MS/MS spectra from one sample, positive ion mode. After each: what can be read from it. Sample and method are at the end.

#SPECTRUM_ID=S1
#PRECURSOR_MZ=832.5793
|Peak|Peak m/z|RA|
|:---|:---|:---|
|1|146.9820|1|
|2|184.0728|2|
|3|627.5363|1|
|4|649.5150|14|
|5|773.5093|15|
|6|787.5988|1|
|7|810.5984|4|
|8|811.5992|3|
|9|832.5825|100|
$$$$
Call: Ion C46H84NNaO8P+, likely [M+Na]+ of C46H84NO8P; structure open. Class: Glycerophospholipids. A better scan would help confirm this. (p = 0.74). It comes off at 413 s.
Peak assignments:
m/z 627.5363 C41H71O4+
m/z 773.5093 C43H75NaO8P+
m/z 832.5825 C46H84NNaO8P+ (precursor)

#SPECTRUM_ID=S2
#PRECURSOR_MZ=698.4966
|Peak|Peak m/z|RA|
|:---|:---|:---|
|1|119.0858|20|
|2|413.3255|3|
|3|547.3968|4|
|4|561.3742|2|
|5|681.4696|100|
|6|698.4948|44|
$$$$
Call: Ion formula probably C42H68NO7+. (p = 0.58). It comes off at 372 s.
Peak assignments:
m/z 119.0858 C9H11+
m/z 547.3968 C33H55O6+
m/z 681.4696 C42H65O7+
m/z 698.4948 C42H68NO7+ (precursor)
Ranked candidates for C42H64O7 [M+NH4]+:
CCCCCCCCCCCCCCCCCC(=O)OCC(O)C1OC(c2ccc(C)c(C)c2)OC2COC(c3ccc(C)c(C)c3)OC21 0.14
not listed 0.86

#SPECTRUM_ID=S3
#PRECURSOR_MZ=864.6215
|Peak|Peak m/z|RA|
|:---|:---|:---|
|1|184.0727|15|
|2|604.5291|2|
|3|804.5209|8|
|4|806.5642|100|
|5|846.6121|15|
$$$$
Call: Tentatively the lipid Hex2Cer 34:1;O2 (C46H87NO13, [M+H]+). The selected precursor is its M+2 isotope peak. (p = 0.55). It comes off at 357 s.

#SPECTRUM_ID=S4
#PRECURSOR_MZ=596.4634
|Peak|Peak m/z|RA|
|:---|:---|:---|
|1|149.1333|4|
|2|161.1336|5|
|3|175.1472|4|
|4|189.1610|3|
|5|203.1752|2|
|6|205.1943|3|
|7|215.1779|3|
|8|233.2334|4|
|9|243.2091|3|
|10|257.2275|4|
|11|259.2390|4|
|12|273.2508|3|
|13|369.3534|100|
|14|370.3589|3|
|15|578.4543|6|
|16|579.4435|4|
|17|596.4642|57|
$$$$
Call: Ion formula probably C38H62NO4+. A better scan would help confirm this. (p = 0.70). It comes off at 363 s.
Peak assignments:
m/z 149.1333 C11H17+
m/z 369.3534 C27H45+
m/z 578.4543 C38H60NO3+
m/z 596.4642 C38H62NO4+ (precursor)

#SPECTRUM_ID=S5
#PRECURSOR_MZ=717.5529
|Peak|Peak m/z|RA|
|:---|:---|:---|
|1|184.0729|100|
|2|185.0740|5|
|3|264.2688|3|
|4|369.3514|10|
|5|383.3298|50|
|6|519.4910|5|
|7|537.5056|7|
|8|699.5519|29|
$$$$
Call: Ion formula probably C39H78N2O7P+. (p = 0.72). It comes off at 362 s.
Peak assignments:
m/z 184.0729 C5H15NO4P+
m/z 369.3514 C27H45+
m/z 383.3298 C27H43O+
m/z 537.5056 C38H65O+

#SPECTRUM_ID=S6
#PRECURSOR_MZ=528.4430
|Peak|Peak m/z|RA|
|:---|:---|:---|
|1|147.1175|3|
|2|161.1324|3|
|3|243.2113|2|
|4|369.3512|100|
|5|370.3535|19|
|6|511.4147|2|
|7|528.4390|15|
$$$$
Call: Ion formula probably C34H58NO3+. (p = 0.54). It comes off at 427 s.
Peak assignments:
m/z 369.3512 C27H45+
m/z 528.4390 C34H58NO3+ (precursor)

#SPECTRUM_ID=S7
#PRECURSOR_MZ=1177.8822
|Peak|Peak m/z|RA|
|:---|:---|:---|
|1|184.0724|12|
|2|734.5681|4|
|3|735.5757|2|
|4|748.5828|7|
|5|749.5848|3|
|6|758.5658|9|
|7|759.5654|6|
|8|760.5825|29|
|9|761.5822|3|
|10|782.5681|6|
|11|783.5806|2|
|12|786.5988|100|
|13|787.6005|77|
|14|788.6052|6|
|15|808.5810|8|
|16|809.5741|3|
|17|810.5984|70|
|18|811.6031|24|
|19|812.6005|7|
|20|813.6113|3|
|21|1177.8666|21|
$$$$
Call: Ion formula probably C76H118N2NaO6+. This ion alone may not settle the call. (p = 0.62). It comes off at 411 s.
Peak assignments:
m/z 184.0724 C10H11NNaO+
m/z 808.5810 C51H79NNaO5+

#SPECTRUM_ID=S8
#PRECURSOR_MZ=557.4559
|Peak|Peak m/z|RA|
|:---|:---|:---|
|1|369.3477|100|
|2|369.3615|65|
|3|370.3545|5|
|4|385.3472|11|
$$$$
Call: Ion formula probably C36H61O4+. Much of the strong signal is not assigned to this ion. It comes off at 399 s.

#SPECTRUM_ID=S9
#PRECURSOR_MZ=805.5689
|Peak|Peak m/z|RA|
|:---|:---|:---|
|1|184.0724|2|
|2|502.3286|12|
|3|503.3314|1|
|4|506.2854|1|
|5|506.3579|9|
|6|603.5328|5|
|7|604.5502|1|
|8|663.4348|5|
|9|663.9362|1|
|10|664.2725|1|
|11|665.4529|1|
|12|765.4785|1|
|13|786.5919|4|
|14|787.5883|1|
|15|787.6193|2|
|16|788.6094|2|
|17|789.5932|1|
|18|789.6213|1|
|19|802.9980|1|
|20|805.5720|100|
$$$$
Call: Ion formula probably C42H82N2O10P+. This ion alone may not settle the call. (p = 0.72). It comes off at 417 s.
Peak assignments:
m/z 184.0724 C5H15NO4P+
m/z 502.3286 C26H49NO6P+
m/z 506.2854 C24H45NO8P+
m/z 506.3579 C26H53NO6P+
m/z 604.5502 C35H74NO6+
m/z 663.4348 C33H64N2O9P+
m/z 665.4529 C33H66N2O9P+
m/z 805.5720 C42H82N2O10P+ (precursor)

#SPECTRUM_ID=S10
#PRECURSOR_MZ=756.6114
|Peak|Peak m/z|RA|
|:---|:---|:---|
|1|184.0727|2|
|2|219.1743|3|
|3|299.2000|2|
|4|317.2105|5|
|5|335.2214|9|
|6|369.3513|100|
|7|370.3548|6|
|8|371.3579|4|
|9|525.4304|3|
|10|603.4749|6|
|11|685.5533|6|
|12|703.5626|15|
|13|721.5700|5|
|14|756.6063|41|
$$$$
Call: Tentatively CCCCCC(O)C=CC1C(O)CC(O)C1CC(=O)CCCCC(=O)OC1CCC2(C)C(=CCC3C2CCC2(C)C(C(C)CCCC(C)C)CCC32)C1 (C47H78O6, [M+NH4]+). Class: Steroids and steroid derivatives. (p = 0.56). It comes off at 409 s.
Peak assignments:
m/z 317.2105 C20H29O3+
m/z 335.2214 C20H31O4+
m/z 369.3513 C27H45+
m/z 685.5533 C47H73O3+
m/z 703.5626 C47H75O4+
m/z 756.6063 C47H82NO6+ (precursor)
Ranked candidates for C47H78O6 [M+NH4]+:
CCCCCC(O)C=CC1C(O)CC(O)C1CC(=O)CCCCC(=O)OC1CCC2(C)C(=CCC3C2CCC2(C)C(C(C)CCCC(C)C)CCC32)C1 0.56
CCCCCC(O)C=CC1OC(O)CC(O)C1CC=CCCCC(=O)OC1CCC2(C)C(=CCC3C2CCC2(C)C(C(C)CCCC(C)C)CCC32)C1 0.25
not listed 0.19

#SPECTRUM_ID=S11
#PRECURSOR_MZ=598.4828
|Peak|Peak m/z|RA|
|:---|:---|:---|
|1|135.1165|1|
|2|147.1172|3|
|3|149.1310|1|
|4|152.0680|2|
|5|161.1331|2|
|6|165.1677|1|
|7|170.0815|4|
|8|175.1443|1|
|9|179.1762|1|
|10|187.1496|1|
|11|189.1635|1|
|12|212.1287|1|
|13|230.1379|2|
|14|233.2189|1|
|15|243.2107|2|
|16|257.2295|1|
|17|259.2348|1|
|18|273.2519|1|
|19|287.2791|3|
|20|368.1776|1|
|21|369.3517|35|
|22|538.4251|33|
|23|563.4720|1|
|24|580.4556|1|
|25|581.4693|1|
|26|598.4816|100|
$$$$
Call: Ion C38H64NO4+, likely [M+H]+ of C38H63NO4; structure open. Class: Steroids and steroid derivatives. (p = 0.81). It comes off at 391 s.
Peak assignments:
m/z 147.1172 C11H15+
m/z 161.1331 C12H17+
m/z 170.0815 C8H12NO3+
m/z 230.1379 C11H20NO4+
m/z 243.2107 C18H27+
m/z 369.3517 C27H45+
m/z 538.4251 C35H56NO3+
m/z 598.4816 C38H64NO4+ (precursor)

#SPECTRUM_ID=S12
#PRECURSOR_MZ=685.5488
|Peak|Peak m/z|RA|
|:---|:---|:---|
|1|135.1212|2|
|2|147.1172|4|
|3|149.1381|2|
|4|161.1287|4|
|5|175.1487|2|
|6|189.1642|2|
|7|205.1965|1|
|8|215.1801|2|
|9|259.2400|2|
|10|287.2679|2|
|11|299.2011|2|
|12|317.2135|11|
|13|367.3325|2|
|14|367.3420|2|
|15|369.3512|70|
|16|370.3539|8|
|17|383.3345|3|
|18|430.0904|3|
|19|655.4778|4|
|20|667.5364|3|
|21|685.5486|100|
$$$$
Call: Low-mass fragments fit 147.1172 C11H15+. Candidate ion formulas, none certain: C40H74N2NaO5+ 0.08. It comes off at 422 s.

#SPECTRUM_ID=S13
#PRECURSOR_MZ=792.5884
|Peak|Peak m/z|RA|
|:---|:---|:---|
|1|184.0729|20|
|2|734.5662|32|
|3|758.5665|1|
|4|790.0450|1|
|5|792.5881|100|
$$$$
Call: Ion formula probably C46H83NO7P+. A better scan would help confirm this. It comes off at 395 s.

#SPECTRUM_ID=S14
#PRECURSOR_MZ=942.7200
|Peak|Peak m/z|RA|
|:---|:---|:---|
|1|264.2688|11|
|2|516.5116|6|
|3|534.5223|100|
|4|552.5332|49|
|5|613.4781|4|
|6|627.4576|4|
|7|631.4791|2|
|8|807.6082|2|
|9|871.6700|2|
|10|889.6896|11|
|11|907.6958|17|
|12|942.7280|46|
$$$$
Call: Probably Hex2Cer 41:1;O2, C53H101NO13, as [M+H-H2O]+. (p = 0.76). It comes off at 429 s.
Peak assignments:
m/z 264.2688 C18H34N+
m/z 516.5116 C35H66NO+
m/z 534.5223 C35H68NO2+
m/z 552.5332 C35H70NO3+
m/z 942.7280 C53H100NO12+ (precursor)

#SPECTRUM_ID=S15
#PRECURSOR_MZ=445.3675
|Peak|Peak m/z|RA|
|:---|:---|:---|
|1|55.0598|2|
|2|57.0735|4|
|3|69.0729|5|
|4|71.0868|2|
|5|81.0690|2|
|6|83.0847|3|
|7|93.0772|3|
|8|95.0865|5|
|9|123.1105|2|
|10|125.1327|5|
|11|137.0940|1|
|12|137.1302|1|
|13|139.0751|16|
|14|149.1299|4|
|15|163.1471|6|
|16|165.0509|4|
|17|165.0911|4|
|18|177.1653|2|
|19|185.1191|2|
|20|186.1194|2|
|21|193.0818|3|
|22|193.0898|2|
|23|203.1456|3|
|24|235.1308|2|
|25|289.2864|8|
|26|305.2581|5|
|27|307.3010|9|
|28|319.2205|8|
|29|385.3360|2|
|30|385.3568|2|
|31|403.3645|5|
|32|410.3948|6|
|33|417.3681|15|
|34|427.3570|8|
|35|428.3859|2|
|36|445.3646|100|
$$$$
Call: The ion is C29H49O3+. It comes off at 404 s.

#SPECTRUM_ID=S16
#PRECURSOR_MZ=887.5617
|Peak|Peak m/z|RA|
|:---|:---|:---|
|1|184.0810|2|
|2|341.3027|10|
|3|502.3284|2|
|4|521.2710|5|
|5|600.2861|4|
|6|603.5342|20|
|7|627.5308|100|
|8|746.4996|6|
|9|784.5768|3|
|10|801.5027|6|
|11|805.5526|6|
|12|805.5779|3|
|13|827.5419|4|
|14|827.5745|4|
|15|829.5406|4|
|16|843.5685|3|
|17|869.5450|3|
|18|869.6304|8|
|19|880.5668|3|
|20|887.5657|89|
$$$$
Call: The ion is C47H84O13P+. A better scan would help confirm this. It comes off at 357 s.

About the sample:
Organism: Rattus norvegicus
This injection: method: reversed phase LC-QTOF; treatment: caloric restriction 40%; feeding state: Fed; genotype: high capacity runner; time: 52 weeks of diet; material: plasma
Dataset: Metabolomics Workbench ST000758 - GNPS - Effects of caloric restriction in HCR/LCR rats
